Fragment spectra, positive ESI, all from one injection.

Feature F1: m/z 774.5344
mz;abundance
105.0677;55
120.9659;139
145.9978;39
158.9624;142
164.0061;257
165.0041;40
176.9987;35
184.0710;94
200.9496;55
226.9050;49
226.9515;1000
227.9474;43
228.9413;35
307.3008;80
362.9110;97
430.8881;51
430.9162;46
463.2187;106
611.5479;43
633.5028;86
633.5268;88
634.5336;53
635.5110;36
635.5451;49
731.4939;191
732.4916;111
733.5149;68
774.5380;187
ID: Composition C43H78NNaO7P+; not identified further. Another ion of the same compound would help confirm this. Some main peaks are unassigned, so the spectrum may be mixed. Retention time: 12.2 min.

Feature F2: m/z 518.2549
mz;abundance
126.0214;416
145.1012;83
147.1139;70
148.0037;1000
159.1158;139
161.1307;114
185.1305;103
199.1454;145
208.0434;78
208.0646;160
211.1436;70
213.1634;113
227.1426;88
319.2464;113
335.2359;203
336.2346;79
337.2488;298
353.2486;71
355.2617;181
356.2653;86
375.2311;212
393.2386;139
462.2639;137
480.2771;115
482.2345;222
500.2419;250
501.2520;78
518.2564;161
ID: Ion formula probably C26H41NNaO6S+. Another ion of the same compound would help confirm this. Estimated probability 0.73. Retention time: 4.1 min.
Assigned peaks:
  126.0214 C2H8NO3S+
  145.1012 C11H13+
  159.1158 C12H15+
  208.0434 C10H10NO2S+
  208.0646 C7H14NO4S+
  213.1634 C16H21+
  500.2419 C26H39NNaO5S+ (loss of H2O)
  518.2564 C26H41NNaO6S+ (precursor)

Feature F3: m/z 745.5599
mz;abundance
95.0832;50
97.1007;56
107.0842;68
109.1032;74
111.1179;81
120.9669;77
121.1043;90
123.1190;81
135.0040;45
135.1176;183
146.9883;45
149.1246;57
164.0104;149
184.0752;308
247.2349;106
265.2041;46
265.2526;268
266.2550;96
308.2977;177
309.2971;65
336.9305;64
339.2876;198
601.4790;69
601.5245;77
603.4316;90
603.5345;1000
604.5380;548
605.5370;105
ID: Mass differences fit C2H8NO4P to 604.5380. Fragments with one fitting formula: 135.1176 C10H15+, 111.1179 C8H15+, 97.1007 C7H13+. Retention time: 8.5 min.

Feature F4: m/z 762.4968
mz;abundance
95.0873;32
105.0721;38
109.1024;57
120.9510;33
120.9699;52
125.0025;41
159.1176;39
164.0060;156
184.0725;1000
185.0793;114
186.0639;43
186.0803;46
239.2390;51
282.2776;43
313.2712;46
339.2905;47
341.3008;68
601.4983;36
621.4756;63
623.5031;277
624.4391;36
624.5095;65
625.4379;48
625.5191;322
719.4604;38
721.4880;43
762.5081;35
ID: Ion formula probably C41H74NNaO8P+. Another ion of the same compound would help confirm this. Estimated probability 0.64. Retention time: 7.5 min.
Assigned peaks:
  164.0060 C2H8NNaO4P+
  282.2776 C18H36NO+
  313.2712 C19H37O3+
  341.3008 C21H41O3+
  625.5191 C39H70NaO4+
  762.5081 C41H74NNaO8P+ (precursor)

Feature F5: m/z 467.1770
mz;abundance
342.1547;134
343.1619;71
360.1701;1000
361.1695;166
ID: Likely formula C21H27FN4O5S ([M+H]+, ion C21H28FN4O5S+). Estimated probability 0.74. Retention time: 2.7 min.
Chance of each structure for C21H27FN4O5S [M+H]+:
  CCN1CCN(c2cc3c(cc2F)c(=O)c(C(=O)NCCS(=O)(=O)O)cn3C2CC2)CC1 (in silico) (17%)
  something else (83%)

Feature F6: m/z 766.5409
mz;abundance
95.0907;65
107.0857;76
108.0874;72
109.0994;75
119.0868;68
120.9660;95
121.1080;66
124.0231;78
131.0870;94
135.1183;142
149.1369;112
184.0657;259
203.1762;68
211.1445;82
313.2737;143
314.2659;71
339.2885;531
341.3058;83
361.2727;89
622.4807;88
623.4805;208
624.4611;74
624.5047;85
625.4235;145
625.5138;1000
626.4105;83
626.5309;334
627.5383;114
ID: Ion formula probably C43H77NO8P+. Retention time: 6.7 min.

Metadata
Source given for the study: animalia
Mass spectrometer: maXis
Preparation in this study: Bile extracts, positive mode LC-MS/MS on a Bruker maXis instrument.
Material: bile
Method: positive mode LC-MS/MS, maXis
Data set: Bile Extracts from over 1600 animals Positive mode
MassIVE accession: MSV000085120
